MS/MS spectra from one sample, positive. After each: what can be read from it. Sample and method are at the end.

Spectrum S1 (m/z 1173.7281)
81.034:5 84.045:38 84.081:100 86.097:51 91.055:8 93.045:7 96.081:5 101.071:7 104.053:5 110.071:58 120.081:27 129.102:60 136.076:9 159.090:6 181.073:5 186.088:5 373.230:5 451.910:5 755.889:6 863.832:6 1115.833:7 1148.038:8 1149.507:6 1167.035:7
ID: Small ions: 120.081 C8H10N+, 110.071 C5H8N3+, 101.071 C4H9N2O+, 93.045 C5H5N2+, 91.055 C7H7+, 86.097 C5H12N+, 84.081 C5H10N+, 84.045 C4H6NO+. Possible markers: 120.081 (phenylalanine immonium), 110.071 (histidine immonium), 86.097 (leucine or isoleucine immonium). RT = 6.2 min

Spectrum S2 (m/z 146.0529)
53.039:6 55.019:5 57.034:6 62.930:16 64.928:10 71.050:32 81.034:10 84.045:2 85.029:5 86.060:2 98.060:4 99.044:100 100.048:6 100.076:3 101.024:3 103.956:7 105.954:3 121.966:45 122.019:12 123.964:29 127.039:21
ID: Composition C6H9O4+; not identified further. What was isolated is the M+1 isotope of that ion. (p = 0.98). RT = 6.5 min

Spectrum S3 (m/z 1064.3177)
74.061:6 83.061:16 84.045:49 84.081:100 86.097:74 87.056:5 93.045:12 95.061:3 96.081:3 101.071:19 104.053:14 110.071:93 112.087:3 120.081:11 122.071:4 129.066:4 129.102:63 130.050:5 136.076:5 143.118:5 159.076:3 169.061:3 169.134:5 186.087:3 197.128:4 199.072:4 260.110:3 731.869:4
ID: Small ions: 120.081 C8H10N+, 110.071 C5H8N3+, 101.071 C4H9N2O+, 93.045 C5H5N2+, 86.097 C5H12N+, 84.081 C5H10N+, 84.045 C4H6NO+, 83.061 C4H7N2+, 74.061 C3H8NO+. Possible markers: 110.071 (histidine immonium), 86.097 (leucine or isoleucine immonium), 84.081 (lysine or pipecolate immonium). RT = 6.2 min

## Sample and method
Organism: Mus musculus
Instrument: Q Exactive Plus
Study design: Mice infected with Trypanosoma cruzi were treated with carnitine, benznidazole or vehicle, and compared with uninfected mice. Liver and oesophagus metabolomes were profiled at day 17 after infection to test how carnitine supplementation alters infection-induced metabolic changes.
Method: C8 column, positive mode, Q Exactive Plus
Treatment: infected, carnitine
Health: acute Chagas disease
Material: liver
Time: 17 days after infection
Strain: C3H/HeJ
Dataset: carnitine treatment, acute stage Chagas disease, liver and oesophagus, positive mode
